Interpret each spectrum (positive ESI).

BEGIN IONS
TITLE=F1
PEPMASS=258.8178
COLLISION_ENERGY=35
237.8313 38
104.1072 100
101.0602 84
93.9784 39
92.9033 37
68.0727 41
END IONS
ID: Likely inorganic or metal-containing ion. A better scan would help confirm this. Confidence 0.78. tR 0.7 min.

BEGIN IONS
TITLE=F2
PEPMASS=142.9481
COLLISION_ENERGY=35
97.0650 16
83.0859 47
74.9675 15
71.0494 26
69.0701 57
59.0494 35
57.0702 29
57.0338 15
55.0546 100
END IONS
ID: Formula: undetermined. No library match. tR 0.7 min.

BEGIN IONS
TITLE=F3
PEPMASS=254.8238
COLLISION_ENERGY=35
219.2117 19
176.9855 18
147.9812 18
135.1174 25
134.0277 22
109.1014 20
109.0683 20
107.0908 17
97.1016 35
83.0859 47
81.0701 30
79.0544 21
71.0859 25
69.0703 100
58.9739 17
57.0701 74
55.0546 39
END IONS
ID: Probably not a sample metabolite as such: salt cluster ion, Cl4Na5+. A better scan would help confirm this. Confidence 0.95. tR 0.7 min.

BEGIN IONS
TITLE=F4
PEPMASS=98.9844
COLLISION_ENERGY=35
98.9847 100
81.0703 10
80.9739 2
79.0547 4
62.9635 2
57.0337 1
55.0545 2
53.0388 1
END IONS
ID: Best ion formula, uncertain: H4O4P+. Possibly formed in the source. tR 0.7 min.

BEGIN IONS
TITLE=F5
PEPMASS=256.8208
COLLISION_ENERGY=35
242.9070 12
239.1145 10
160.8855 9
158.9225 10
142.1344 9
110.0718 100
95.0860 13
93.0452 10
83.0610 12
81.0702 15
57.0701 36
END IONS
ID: Likely inorganic or metal-containing ion. A better scan would help confirm this. Confidence 0.78. The spectrum may be mixed. tR 0.7 min.

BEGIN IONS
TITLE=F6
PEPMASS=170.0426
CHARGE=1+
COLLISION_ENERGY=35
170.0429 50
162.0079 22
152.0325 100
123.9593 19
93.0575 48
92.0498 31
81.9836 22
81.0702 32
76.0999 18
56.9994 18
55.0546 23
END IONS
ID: [M+Na]+ of C5H9NO4; best candidate, uncertain: glutamic acid, NC(CCC(=O)O)C(=O)O. tR 0.7 min.

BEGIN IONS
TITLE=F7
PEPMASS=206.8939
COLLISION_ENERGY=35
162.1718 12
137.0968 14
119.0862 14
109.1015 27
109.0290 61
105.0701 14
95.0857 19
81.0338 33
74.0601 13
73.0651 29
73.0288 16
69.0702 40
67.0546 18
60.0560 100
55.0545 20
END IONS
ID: Probably not a sample metabolite as such: salt cluster ion, CHO2Cl2Na4+. A better scan would help confirm this. Confidence 0.95. The spectrum may be mixed. tR 0.7 min.

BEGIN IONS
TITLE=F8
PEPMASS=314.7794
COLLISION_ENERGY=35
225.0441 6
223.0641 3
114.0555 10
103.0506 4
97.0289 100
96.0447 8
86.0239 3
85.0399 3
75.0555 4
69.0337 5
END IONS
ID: Likely siloxane background ion. A better scan would help confirm this. Confidence 0.93. tR 0.7 min.

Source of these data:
Species: Vibrio cholerae
Acquired on: Thermo Fusion Orbitrap
Method: rp pos
Material: bacterial cells
Strain: N16961 background
Data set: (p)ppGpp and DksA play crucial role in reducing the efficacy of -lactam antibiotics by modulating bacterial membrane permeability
